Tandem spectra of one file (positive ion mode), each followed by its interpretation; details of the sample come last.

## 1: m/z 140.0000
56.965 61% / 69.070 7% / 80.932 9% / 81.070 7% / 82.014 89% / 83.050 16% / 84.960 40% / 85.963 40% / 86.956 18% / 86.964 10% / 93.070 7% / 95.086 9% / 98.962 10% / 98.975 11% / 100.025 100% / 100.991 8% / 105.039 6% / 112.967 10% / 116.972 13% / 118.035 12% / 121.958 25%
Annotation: No confident formula. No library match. Observed at 70 s.

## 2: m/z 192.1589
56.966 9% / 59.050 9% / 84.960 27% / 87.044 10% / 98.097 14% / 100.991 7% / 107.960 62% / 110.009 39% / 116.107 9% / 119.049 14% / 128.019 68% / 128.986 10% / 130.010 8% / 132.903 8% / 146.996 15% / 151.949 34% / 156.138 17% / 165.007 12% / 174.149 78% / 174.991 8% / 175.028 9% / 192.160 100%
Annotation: The ion is C9H22NO3+. This ion alone may not settle the call. Much of the strong signal is not assigned to this ion. Observed at 74 s.

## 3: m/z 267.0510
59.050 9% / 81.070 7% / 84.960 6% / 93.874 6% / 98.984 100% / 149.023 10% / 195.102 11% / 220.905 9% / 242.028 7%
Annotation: Small ions: 81.070 C6H9+, 59.050 C3H7O+. No confident formula. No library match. Observed at 336 s.

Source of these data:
Listed for the study as a whole: Bacteria, Fungi
Mass spectrometer: Q Exactive Plus
Preparation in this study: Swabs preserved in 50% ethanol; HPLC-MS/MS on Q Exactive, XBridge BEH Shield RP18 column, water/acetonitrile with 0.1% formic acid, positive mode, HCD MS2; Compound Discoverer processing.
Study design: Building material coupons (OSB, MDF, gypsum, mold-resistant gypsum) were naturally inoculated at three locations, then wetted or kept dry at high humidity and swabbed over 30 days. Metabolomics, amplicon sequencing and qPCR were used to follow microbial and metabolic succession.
Material: building material coupon swab
Setting: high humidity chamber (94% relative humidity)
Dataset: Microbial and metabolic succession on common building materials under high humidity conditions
